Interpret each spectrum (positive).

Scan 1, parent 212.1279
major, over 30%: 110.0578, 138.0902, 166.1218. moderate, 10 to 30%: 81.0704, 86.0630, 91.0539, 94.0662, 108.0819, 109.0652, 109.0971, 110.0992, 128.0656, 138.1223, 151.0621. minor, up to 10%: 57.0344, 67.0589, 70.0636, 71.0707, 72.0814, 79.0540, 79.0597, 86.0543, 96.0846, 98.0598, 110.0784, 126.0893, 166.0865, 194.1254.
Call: Likely formula C11H17NO3 ([M+H]+, ion C11H18NO3+). Retention 697 s.

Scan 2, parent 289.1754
major, over 30%: 144.1026 [C7H14NO2+], 241.1170 [C11H17N2O4+ (C2H8O lost)]. moderate, 10 to 30%: 56.0510, 72.0789, 88.0370, 128.1149, 158.0574, 160.1280, 185.0931 [C8H13N2O3+]. minor, up to 10%: 55.0607, 70.0653 [C4H8N+], 77.0410, 79.0562, 84.0822, 86.0938, 98.0967 [C6H12N+], 102.0566, 115.0543 [C9H7+], 130.0639, 143.0710 [C7H11O3+], 144.0739, 146.0942, 146.1189 [C7H16NO2+], 160.9971, 173.0631, 178.0773, 187.0793, 201.1012 [C12H13N2O+ (CH12O4 lost)].
Call: Likely formula C13H24N2O5 ([M+H]+, ion C13H25N2O5+). Retention 695 s.

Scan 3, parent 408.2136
major, over 30%: 86.0980, 120.0804 [C8H10N+], 166.0847, 215.1396 [C10H19N2O3+], 231.1158 [C18H15+], 243.1349 [C11H19N2O4+], 277.1157, 408.2143 [C20H30N3O6+ (precursor)]. moderate, 10 to 30%: 84.0460, 102.0544 [C4H8NO2+], 182.0748, 186.0903 [C12H12NO+], 197.1239. minor, up to 10%: 56.0498 [C3H6N+], 98.0576, 136.0782, 149.0267, 170.1146, 223.1004, 226.0772, 259.1120 [C19H15O+], 265.0925, 275.1540 [C19H19N2+], 295.1308 [C14H19N2O5+], 345.1399, 390.1605, 390.1947, 390.2270.
Call: Ion formula C20H30N3O6+; adduct and structure open. Retention 694 s.

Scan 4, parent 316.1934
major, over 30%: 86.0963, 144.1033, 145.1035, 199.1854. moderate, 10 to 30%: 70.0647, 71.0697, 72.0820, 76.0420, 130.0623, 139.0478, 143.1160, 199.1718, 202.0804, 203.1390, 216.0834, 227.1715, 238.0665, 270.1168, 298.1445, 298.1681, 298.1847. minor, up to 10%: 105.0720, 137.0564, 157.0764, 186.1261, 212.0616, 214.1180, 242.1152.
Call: Best ion formula, uncertain: C15H27N2O5+. What was isolated is the M+1 isotope of that ion. Retention 693 s.

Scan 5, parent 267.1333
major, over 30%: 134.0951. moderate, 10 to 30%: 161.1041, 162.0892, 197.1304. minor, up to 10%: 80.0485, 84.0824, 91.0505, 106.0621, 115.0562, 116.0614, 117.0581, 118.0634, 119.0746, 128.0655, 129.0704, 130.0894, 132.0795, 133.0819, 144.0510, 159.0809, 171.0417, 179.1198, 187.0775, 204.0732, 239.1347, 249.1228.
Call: Best ion formula, uncertain: C13H19N2O4+. The call may need more than this one scan. Retention 695 s.

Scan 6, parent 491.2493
major, over 30%: 70.0676, 378.1707 [C23H24NO4+], 491.2535 [C24H35N4O7+ (precursor)]. moderate, 10 to 30%: 120.0795, 136.0771, 183.1423, 217.1340 [C13H17N2O+], 229.1540 [C11H21N2O3+], 245.1448, 263.1337 [C9H19N4O5+], 263.1469, 281.1243 [C12H17N4O4+], 376.2165, 473.2338. minor, up to 10%: 86.0583, 86.0974 [C5H12N+], 215.1343, 235.1445 [C13H19N2O2+], 245.1235 [C9H17N4O4+], 273.1493 [C17H21O3+], 281.1032 [C14H17O6+], 289.1513 [C11H21N4O5+], 314.1347 [C13H20N3O6+], 329.0785, 373.1312 [C20H21O7+], 431.1613, 445.1649, 473.1524.
Call: Best ion formula, uncertain: C24H35N4O7+. Retention 693 s.
Possible structures for C24H34N4O7 [M+H]+ (probability): CCC(C)C(NC(=O)C(N)CC(=O)O)C(=O)N1CCCC1C(=O)NC(Cc1ccccc1)C(=O)O: 6%; CCC(C)C(N)C(=O)N1CCCC1C(=O)NC(Cc1ccccc1)C(=O)NC(CC(=O)O)C(=O)O (in silico): 5%; CC(C)CC(N)C(=O)N1CCCC1C(=O)NC(Cc1ccccc1)C(=O)NC(CC(=O)O)C(=O)O (in silico): 3%; none of these: 86%

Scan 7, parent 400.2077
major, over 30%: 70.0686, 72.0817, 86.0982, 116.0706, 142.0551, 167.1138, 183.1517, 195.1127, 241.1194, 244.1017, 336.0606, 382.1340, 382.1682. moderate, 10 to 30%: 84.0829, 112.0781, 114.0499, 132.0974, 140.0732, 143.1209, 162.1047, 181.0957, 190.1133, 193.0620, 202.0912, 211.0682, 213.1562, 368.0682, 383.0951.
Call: Small ions: 116.0706 C5H10NO2+, 72.0817 C4H10N+. No confident formula. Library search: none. Retention 694 s.

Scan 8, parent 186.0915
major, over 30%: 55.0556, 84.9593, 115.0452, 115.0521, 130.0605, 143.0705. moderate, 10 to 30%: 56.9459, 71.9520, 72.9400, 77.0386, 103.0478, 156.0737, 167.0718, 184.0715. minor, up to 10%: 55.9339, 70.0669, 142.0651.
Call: Ion formula C12H12NO+; adduct and structure open. May be an in-source fragment. Much of the strong signal is not assigned to this ion. Retention 694 s.

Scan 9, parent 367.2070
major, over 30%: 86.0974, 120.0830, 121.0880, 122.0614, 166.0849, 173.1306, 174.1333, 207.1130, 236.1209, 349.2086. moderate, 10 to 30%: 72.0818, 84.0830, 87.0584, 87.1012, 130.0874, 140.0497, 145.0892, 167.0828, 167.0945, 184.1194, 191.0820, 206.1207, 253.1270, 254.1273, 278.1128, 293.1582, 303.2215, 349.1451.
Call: Best ion formula, uncertain: C18H28N3O5+. What was isolated is the M+1 isotope of that ion. Retention 696 s.

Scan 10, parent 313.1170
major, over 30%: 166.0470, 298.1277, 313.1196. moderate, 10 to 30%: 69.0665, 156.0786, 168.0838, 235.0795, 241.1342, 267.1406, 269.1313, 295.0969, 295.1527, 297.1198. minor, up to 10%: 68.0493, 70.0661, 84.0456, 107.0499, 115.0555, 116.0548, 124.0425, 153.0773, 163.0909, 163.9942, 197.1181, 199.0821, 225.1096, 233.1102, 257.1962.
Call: Small ions: 115.0555 C9H7+, 107.0499 C7H7O+, 84.0456 C4H6NO+, 70.0661 C4H8N+, 68.0493 C4H6N+. No confident formula. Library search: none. Retention 695 s.

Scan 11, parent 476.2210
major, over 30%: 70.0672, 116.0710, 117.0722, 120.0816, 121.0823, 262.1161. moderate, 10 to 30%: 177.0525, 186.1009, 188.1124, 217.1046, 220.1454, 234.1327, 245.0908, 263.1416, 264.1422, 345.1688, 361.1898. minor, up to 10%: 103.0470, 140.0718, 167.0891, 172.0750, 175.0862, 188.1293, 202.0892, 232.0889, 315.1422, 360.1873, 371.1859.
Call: Best ion formula, uncertain: C23H31N4O7+. What was isolated is the M+1 isotope of that ion. Retention 695 s.

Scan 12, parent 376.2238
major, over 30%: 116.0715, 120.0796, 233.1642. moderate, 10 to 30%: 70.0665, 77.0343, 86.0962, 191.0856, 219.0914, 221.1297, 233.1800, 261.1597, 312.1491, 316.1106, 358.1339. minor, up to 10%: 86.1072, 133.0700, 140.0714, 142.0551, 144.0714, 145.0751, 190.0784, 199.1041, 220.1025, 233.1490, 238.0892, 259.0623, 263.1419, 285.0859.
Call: Small ions: 140.0714 C7H10NO2+, 116.0715 C5H10NO2+, 86.0962 C5H12N+. Commonly read as 86.0962 (leucine or isoleucine immonium), though other structures fit. No confident formula. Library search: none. Retention 696 s.

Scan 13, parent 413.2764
major, over 30%: 86.0977, 116.0716 [C5H10NO2+], 157.1335 [C8H17N2O+], 185.1269, 229.1564 [C11H21N2O3+], 298.2134 [C15H28N3O3+]. moderate, 10 to 30%: 70.0695, 413.2728 [C20H37N4O5+ (precursor)]. minor, up to 10%: 69.0706 [C5H9+], 114.0959, 120.0802, 141.0669, 149.1032, 155.1262, 161.1079, 183.1488, 225.1888, 244.0899, 245.1013, 253.1850, 293.1171, 395.1853.
Call: [M+H]+ of C20H36N4O5; a weak lead is CCC(C)C(N)C(=O)NC(CC(C)C)C(=O)NC(C)C(=O)N1CCCC1C(=O)O or something close to it. Retention 694 s.

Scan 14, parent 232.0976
major, over 30%: 103.0543 [C8H7+], 130.0649 [C9H8N+], 186.0916 [C12H12NO+ (CH2O2 lost)]. moderate, 10 to 30%: 77.0389 [C6H5+], 79.0548 [C6H7+], 86.0976, 91.0547 [C7H7+], 142.0645 [C10H8N+ (C3H6O3 lost)], 143.0757, 156.0815 [C11H10N+ (C2H4O3 lost)], 158.0947, 168.0810 [C12H10N+ (CH2O2 + H2O lost)], 184.0747 [C12H10NO+ (CH4O2 lost)]. minor, up to 10%: 51.0269, 93.0755, 107.0492 [C7H7O+], 115.0598, 120.0794, 128.0471, 128.0630, 128.1087, 129.0736, 131.0459, 144.0807, 154.0670, 167.0716 [C9H11O3+ (C4H3N lost)], 204.1059, 214.1426.
Call: Likely formula C13H13NO3 ([M+H]+, ion C13H14NO3+). Class: Carboxylic acids and derivatives. Retention 694 s.
Possible structures for C13H13NO3 [M+H]+ (probability): 2-(furan-2-ylamino)-3-phenylpropanoic acid, O=C(O)C(Cc1ccccc1)Nc1ccco1: 14%; O=C(O)C(Cc1ccccc1)N1CC=CC1=O (in silico): 14%; 2-(but-3-ynoylamino)-3-phenylpropanoic acid, C#CCC(=O)NC(Cc1ccccc1)C(=O)O: 3%; none of these: 69%

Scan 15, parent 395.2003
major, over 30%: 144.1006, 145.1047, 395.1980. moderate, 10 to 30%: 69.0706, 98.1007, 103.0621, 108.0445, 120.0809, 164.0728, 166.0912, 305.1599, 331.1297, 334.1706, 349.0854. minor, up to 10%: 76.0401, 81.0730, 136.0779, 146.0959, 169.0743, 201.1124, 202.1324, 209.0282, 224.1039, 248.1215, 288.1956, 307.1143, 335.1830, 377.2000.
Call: Best ion formula, uncertain: C19H28N3O6+. What was isolated is the M+1 isotope of that ion. Retention 695 s.

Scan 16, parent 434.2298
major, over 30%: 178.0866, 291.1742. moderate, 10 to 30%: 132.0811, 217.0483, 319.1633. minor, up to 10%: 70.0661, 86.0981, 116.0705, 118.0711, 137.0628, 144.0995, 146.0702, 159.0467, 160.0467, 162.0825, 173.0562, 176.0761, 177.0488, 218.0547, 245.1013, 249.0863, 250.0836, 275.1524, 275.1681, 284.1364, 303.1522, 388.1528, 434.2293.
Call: Small ions: 132.0811 C9H10N+, 116.0705 C5H10NO2+, 70.0661 C4H8N+. No confident formula. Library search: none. Retention 694 s.

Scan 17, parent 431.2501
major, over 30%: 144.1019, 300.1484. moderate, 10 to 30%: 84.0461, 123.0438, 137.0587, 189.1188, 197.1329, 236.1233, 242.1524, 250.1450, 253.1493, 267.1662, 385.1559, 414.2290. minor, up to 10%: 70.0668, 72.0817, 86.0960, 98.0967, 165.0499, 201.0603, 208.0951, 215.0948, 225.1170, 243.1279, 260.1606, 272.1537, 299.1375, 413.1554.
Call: Small ions: 98.0967 C6H12N+, 86.0960 C5H12N+, 72.0817 C4H10N+. No confident formula. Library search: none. Retention 695 s.

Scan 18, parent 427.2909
major, over 30%: 86.0969 [C5H12N+], 116.0696, 171.1517, 185.1620, 199.1433 [C10H19N2O2+], 213.1603 [C11H21N2O2+], 215.1370, 312.2314, 409.1794. moderate, 10 to 30%: 70.0700, 72.0818 [C4H10N+], 185.1036 [C7H13N4O2+], 202.0862 [C12H12NO2+], 229.1487, 234.1588 [C13H20N3O+], 258.1034, 265.1017, 284.1883 [C18H24N2O+•], 409.1262, 410.1617, 427.2867. minor, up to 10%: 168.0752, 170.1317, 181.0473, 195.0328, 215.0969, 223.0762 [C15H11O2+], 284.1705.
Call: Best ion formula, uncertain: C21H39N4O5+. Retention 694 s.

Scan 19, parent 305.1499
major, over 30%: 146.0597 [C9H8NO+], 162.0561 [C9H8NO2+], 164.0708 [C9H10NO2+], 305.1482 [C16H21N2O4+ (precursor)]. moderate, 10 to 30%: 86.0989, 163.0583, 192.0649 [C10H10NO3+], 232.1292. minor, up to 10%: 70.0648 [C4H8N+], 72.0476, 107.0500 [C7H7O+], 118.0644 [C8H8N+], 119.0523, 130.0592, 131.0452 [C4H7N2O3+], 134.0592 [C8H8NO+], 139.0519, 162.0943, 174.0532, 176.0792, 189.0747, 205.1315, 213.0980, 217.0563, 232.1169, 243.0910, 245.0732, 259.1384.
Call: Best ion formula, uncertain: C16H21N2O4+. Retention 696 s.

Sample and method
Source given for the study: vinegar
MS platform: Agilent 5977B,  TripleTOF5600
Sample: material: commercial vinegar
Dataset: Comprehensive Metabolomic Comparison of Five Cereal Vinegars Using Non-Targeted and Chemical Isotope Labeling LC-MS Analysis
Tags: GC-MS, LC-MS
